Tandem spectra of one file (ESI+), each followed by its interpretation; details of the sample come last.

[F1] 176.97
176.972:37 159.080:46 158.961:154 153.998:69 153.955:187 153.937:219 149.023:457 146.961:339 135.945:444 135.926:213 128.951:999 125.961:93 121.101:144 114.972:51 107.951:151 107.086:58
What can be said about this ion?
Reads as inorganic or metal-containing ion. Elutes at 11.6 min.

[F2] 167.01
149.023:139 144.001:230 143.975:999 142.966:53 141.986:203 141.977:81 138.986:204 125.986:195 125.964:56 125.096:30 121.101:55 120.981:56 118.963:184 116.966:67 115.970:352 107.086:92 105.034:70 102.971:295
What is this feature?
Reads as inorganic or metal-containing ion. Elutes at 11.8 min.

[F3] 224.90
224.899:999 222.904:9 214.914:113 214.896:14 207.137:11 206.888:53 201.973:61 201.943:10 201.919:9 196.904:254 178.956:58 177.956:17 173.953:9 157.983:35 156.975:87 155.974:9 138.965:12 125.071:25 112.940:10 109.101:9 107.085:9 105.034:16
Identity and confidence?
Reads as inorganic or metal-containing ion. Elutes at 11.7 min.

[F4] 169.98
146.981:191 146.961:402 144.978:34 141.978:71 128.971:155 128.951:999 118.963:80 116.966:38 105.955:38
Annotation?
Reads as inorganic or metal-containing ion. Elutes at 11.7 min.

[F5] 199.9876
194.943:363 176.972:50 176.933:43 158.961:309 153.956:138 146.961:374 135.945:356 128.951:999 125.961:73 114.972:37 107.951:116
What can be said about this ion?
Reads as inorganic or metal-containing ion. Elutes at 11.7 min.

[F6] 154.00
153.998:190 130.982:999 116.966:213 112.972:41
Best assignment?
Reads as inorganic or metal-containing ion. Elutes at 11.8 min.

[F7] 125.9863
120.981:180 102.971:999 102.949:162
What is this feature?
Reads as inorganic or metal-containing ion. Elutes at 11.8 min.

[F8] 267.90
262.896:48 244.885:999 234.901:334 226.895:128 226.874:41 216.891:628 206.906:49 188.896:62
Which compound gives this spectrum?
Reads as inorganic or metal-containing ion. Elutes at 11.7 min.

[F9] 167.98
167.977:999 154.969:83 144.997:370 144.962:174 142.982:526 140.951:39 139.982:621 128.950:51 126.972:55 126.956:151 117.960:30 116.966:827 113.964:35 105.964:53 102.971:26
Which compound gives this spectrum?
Reads as inorganic or metal-containing ion. Elutes at 11.7 min.

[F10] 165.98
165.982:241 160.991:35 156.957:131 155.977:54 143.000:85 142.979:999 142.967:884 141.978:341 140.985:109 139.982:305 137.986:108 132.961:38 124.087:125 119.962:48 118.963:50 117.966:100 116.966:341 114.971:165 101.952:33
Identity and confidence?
Reads as inorganic or metal-containing ion. Elutes at 11.7 min.

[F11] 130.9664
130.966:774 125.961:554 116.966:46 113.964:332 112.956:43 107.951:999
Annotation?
Reads as inorganic or metal-containing ion. Elutes at 11.8 min.

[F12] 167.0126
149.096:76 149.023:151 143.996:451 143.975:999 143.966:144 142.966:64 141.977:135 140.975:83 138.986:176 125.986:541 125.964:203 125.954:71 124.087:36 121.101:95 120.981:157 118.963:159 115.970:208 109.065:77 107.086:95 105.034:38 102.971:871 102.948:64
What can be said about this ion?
Reads as metal adduct ion. Elutes at 11.7 min.

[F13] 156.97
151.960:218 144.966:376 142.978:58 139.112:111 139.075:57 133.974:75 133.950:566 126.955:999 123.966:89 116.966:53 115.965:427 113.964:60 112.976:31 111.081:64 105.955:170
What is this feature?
Reads as inorganic or metal-containing ion. Elutes at 11.7 min.

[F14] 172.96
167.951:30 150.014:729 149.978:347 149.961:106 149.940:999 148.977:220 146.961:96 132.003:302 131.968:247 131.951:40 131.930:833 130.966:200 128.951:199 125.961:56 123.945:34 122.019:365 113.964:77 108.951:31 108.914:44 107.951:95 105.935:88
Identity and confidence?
Reads as inorganic or metal-containing ion. Elutes at 11.7 min.

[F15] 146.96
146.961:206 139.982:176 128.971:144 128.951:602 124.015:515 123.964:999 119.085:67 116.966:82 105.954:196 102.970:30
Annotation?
Reads as inorganic or metal-containing ion. Elutes at 11.8 min.

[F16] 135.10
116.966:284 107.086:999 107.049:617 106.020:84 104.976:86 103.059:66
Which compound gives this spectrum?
Formula: undetermined. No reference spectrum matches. Elutes at 11.7 min.

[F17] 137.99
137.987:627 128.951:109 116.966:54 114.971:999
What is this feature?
Reads as inorganic or metal-containing ion. A better scan would help confirm this. Elutes at 11.7 min.

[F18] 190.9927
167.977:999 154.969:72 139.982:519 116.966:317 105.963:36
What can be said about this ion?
Reads as inorganic or metal-containing ion. Elutes at 11.7 min.

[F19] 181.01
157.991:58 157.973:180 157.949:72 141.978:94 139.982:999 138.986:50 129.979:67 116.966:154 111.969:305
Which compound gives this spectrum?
Reads as inorganic or metal-containing ion. Elutes at 11.8 min.

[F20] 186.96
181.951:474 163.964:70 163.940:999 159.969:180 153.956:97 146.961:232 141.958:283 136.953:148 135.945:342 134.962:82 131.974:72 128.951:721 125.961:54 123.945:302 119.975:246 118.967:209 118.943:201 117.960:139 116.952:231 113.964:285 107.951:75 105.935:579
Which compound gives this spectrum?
Reads as inorganic or metal-containing ion. Elutes at 11.7 min.

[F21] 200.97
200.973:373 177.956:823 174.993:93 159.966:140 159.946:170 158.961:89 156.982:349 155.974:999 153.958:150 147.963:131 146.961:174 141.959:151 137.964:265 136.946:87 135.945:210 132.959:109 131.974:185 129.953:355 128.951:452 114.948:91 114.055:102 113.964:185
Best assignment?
Reads as inorganic or metal-containing ion. Elutes at 11.6 min.

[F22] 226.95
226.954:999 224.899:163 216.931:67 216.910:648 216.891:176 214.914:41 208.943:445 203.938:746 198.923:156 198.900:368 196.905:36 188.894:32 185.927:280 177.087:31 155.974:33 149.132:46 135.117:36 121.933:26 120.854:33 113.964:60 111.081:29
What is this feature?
Reads as inorganic or metal-containing ion. Elutes at 11.8 min.

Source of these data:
The study covers: Homo sapiens, Felis catus
Acquired on: qExactive
Preparation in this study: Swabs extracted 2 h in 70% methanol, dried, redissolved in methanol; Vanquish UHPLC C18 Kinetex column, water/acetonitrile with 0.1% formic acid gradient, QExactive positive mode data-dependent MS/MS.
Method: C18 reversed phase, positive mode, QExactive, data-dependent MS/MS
Extract: 70% methanol swab extract
Study: Fermentation Festival Samples GNPS
